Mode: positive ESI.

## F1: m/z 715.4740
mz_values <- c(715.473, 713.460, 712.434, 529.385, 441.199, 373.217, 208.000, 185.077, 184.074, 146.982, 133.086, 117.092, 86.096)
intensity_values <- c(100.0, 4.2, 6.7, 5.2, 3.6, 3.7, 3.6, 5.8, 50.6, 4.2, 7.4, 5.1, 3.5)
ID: By mass alone: 117.092 C6H13O2+, 86.096 C5H12N+. Observed at 7.8 min.

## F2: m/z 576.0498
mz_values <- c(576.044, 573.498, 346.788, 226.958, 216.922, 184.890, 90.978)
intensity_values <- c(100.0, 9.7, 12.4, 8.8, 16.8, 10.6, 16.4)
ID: Reads as inorganic or metal-containing ion. Observed at 9.4 min.

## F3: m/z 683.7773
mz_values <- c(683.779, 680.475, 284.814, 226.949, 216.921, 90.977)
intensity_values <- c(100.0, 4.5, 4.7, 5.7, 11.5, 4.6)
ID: Reads as inorganic or metal-containing ion. Observed at 9.4 min.

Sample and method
Organism: Mus musculus
Acquired on: impact
Preparation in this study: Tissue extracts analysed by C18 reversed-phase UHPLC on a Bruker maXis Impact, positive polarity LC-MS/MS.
Material: uterus
Method: C18 RP-UHPLC positive maXis Impact
Treatment: Candida colonization
